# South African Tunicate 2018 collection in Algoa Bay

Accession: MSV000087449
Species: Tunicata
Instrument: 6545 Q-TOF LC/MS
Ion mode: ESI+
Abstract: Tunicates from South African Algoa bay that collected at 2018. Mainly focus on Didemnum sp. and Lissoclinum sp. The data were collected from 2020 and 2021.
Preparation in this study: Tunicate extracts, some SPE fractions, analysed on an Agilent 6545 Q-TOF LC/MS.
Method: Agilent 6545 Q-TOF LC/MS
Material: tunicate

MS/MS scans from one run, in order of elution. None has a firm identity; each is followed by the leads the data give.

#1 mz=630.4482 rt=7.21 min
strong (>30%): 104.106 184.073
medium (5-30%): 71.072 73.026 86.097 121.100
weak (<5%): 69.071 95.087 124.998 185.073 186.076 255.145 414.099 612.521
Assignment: A weak lead: LPC 26:3, C34H64NO7P, [M+H]+. This scan alone may not settle the call.
Fragment ions: 69.071: C5H9+; 86.097: C5H12N+; 104.106: C5H14NO+

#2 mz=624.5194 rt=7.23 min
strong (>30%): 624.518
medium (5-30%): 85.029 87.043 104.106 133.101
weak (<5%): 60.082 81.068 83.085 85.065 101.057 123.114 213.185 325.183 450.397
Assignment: Best ion formula, uncertain: C37H70NO6+.
Ranked candidates for C37H66O6 [M+NH4]+: Membranacin, CCCCCCCCCCC(O)C1CCC(C2CCC(C(O)CCCCCCCCCCCCC3=CC(C)OC3=O)O2)O1, p=0.06; gigantrionenin, CCCCCCCCCCCCC=CCCC(O)C(O)CCC(O)C1CCC(CCCCCCCC2=CC(C)OC2=O)O1, p=0.05; Reticulatacin-10-one, CCCCCCCCCCCCC(O)C1CCC(C(O)CCCCCCC(=O)CCCCCCCC2=CC(C)OC2=O)O1, p=0.03; something else, p=0.86
Fragment ions: 83.085: C6H11+; 85.029: C4H5O2+; 85.065: C5H9O+; 87.043: C4H7O2+; 104.106: C5H14NO+; 133.101: C10H13+; 213.185: C13H25O2+; 624.518: C37H70NO6+ precursor

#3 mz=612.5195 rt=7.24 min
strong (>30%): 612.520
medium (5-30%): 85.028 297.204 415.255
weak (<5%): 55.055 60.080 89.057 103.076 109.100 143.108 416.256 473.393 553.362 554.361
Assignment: By mass alone: 103.076 C5H11O2+, 85.028 C4H5O2+, 60.080 C3H10N+, 55.055 C4H7+. No confident formula. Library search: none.

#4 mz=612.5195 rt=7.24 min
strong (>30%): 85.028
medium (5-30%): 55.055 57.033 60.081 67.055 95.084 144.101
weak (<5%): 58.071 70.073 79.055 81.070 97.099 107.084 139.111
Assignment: Best ion formula, uncertain: C36H70NO6+.
Fragment ions: 55.055: C4H7+; 57.033: C3H5O+; 67.055: C5H7+; 81.070: C6H9+; 85.028: C4H5O2+; 139.111: C9H15O+

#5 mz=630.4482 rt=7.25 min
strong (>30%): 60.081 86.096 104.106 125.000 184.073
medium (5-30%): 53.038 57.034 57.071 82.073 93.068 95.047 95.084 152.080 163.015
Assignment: Best ion formula, uncertain: C34H65NO7P+. Class: Glycerophospholipids.
Fragment ions: 53.038: C4H5+; 57.034: C3H5O+; 60.081: C3H10N+; 86.096: C5H12N+; 125.000: C2H6O4P+; 163.015: C5H8O4P+

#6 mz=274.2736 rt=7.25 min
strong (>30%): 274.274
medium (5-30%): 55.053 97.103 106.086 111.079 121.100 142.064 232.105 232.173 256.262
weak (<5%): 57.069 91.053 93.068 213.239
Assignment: Composition C16H36NO2+; not identified further.

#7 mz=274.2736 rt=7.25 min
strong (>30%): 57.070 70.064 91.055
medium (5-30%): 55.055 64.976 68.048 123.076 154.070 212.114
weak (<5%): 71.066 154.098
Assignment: Tentatively Lauryldiethanolamine, CCCCCCCCCCCCN(CCO)CCO or a related isomer (C16H35NO2, [M+H]+). Class: Fatty Acyls.
Ranked candidates: Lauryldiethanolamine, CCCCCCCCCCCCN(CCO)CCO as [M+H]+, p=0.47; Ethyl myristate, CCCCCCCCCCCCCC(=O)OCC as [M+NH4]+, p=0.08; something else, p=0.45
Fragment ions: 55.055: C4H7+; 57.070: C4H9+; 70.064: C4H8N+

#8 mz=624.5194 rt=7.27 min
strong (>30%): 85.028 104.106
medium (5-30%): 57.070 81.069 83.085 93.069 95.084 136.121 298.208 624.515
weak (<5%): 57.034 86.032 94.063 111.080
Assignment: Best ion formula, uncertain: C37H70NO6+.
Fragment ions: 57.034: C3H5O+; 57.070: C4H9+; 81.069: C6H9+; 83.085: C6H11+; 85.028: C4H5O2+; 104.106: C5H14NO+; 111.080: C7H11O+; 624.515: C37H70NO6+ precursor

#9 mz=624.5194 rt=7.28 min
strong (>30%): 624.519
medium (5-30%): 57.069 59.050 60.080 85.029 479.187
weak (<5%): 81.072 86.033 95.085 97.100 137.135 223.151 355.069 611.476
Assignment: Best ion formula, uncertain: C37H70NO6+.
Fragment ions: 57.069: C4H9+; 59.050: C3H7O+; 60.080: C3H10N+; 85.029: C4H5O2+; 95.085: C7H11+; 97.100: C7H13+; 624.519: C37H70NO6+ precursor

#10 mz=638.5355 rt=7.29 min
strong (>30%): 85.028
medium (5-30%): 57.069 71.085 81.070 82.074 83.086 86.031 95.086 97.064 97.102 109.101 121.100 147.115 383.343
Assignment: By mass alone: 109.101 C8H13+, 95.086 C7H11+, 85.028 C4H5O2+, 83.086 C6H11+, 81.070 C6H9+, 57.069 C4H9+. No confident formula. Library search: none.

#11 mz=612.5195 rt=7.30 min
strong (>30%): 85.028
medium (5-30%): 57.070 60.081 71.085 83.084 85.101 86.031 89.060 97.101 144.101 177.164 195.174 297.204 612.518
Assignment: Candidate ion formulas, none certain: C36H70NO6+, score 0.81. Assuming C36H70NO6+: main product ions: 195.174 C13H23O+, 177.164 C13H21+, 97.101 C7H13+, 85.101 C6H13+, 85.028 C4H5O2+, 71.085 C5H11+, 57.070 C4H9+. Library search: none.

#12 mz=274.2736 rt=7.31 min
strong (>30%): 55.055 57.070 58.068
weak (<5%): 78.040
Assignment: Composition C16H36NO2+; not identified further.
Fragment ions: 55.055: C4H7+; 57.070: C4H9+

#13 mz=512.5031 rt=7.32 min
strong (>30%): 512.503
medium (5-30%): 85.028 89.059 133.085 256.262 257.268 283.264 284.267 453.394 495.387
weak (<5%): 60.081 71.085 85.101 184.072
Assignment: Best ion formula, uncertain: C32H66NO3+.
Fragment ions: 60.081: C3H10N+; 71.085: C5H11+; 85.028: C4H5O2+; 85.101: C6H13+; 256.262: C16H34NO+; 283.264: C18H35O2+; 512.503: C32H66NO3+ precursor

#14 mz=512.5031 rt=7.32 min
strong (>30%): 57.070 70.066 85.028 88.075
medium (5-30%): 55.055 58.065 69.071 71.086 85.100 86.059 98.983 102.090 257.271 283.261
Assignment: Composition C32H66NO3+; not identified further. This scan alone may not settle the call.
Fragment ions: 55.055: C4H7+; 57.070: C4H9+; 58.065: C3H8N+; 71.086: C5H11+; 85.028: C4H5O2+; 85.100: C6H13+; 88.075: C4H10NO+; 283.261: C18H35O2+

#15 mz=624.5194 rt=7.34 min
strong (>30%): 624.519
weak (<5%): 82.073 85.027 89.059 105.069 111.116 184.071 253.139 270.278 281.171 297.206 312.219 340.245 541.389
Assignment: By mass alone: 111.116 C8H15+, 89.059 C4H9O2+. No confident formula. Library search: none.

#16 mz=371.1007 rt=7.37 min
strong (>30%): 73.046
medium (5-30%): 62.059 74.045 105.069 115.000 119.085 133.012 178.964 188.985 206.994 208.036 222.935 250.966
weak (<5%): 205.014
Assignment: Likely siloxane background ion.

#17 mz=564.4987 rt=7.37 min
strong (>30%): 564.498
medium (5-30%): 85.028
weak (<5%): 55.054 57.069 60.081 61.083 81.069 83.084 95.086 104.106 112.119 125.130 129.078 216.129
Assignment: Best ion formula, uncertain: C35H66NO4+. This scan alone may not settle the call.
Fragment ions: 55.054: C4H7+; 57.069: C4H9+; 60.081: C3H10N+; 81.069: C6H9+; 85.028: C4H5O2+; 95.086: C7H11+; 104.106: C5H14NO+; 564.498: C35H66NO4+ precursor

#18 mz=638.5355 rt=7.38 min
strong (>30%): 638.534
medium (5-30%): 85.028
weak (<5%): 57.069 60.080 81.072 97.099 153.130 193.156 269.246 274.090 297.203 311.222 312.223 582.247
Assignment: Best ion formula, uncertain: C38H72NO6+.

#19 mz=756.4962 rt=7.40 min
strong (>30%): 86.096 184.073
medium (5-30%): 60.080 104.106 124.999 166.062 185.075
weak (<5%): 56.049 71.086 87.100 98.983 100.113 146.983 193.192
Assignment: By mass alone: 86.096 C5H12N+, 60.080 C3H10N+. No confident formula. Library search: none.

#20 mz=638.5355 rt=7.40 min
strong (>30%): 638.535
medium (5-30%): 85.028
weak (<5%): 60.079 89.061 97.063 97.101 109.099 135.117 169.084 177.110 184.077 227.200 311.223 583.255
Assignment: Best ion formula, uncertain: C38H72NO6+. This scan alone may not settle the call.
Fragment ions: 85.028: C4H5O2+; 97.101: C7H13+; 135.117: C10H15+; 227.200: C14H27O2+; 311.223: C18H31O4+; 638.535: C38H72NO6+ precursor

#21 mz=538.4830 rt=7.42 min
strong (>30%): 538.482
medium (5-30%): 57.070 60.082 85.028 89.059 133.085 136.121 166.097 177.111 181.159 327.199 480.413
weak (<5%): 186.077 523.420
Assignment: Best ion formula, uncertain: C33H64NO4+.
Fragment ions: 57.070: C4H9+; 60.082: C3H10N+; 85.028: C4H5O2+; 181.159: C12H21O+; 538.482: C33H64NO4+ precursor

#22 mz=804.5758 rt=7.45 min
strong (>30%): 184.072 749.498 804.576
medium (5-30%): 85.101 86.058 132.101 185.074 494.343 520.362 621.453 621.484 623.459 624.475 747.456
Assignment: Best ion formula, uncertain: C43H83NO10P+. Class: Glycerophospholipids.
Fragment ions: 85.101: C6H13+; 624.475: C36H67NO5P+; 804.576: C43H83NO10P+ precursor

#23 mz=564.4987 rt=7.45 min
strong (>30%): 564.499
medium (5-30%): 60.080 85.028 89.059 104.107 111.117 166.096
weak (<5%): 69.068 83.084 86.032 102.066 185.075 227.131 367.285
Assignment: Best ion formula, uncertain: C35H66NO4+. This scan alone may not settle the call.
Fragment ions: 60.080: C3H10N+; 85.028: C4H5O2+; 104.107: C5H14NO+; 111.117: C8H15+; 367.285: C22H39O4+; 564.499: C35H66NO4+ precursor

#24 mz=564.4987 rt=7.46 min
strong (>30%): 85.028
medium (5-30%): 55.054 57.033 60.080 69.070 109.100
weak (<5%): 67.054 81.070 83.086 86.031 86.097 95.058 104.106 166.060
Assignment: Best ion formula, uncertain: C35H66NO4+.
Fragment ions: 55.054: C4H7+; 57.033: C3H5O+; 67.054: C5H7+; 69.070: C5H9+; 83.086: C6H11+; 85.028: C4H5O2+; 109.100: C8H13+

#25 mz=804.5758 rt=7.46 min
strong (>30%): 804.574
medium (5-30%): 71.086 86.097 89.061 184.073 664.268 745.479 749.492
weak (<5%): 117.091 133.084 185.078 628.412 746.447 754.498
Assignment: Best ion formula, uncertain: C43H83NO10P+.

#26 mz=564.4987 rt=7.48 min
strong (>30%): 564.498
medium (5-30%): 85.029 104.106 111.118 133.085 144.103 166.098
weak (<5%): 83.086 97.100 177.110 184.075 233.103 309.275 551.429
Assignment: Best ion formula, uncertain: C35H66NO4+. This scan alone may not settle the call.
Fragment ions: 83.086: C6H11+; 85.029: C4H5O2+; 97.100: C7H13+; 144.103: C7H14NO2+; 564.498: C35H66NO4+ precursor

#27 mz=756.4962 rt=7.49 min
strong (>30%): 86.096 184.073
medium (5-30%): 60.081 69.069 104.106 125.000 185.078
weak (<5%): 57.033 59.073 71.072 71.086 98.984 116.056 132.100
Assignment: By mass alone: 86.096 C5H12N+, 60.081 C3H10N+. No confident formula. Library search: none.

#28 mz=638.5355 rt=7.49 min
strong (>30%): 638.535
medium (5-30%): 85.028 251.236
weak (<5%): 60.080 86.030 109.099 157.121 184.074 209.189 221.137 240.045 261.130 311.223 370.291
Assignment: By mass alone: 85.028 C4H5O2+, 60.080 C3H10N+. No confident formula. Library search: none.

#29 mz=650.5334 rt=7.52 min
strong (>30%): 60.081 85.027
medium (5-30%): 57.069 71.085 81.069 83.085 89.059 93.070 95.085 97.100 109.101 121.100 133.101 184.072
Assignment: By mass alone: 133.101 C10H13+, 109.101 C8H13+, 97.100 C7H13+, 95.085 C7H11+, 93.070 C7H9+, 85.027 C4H5O2+, 83.085 C6H11+, 81.069 C6H9+, 71.085 C5H11+, 60.081 C3H10N+, 57.069 C4H9+. No confident formula. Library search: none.
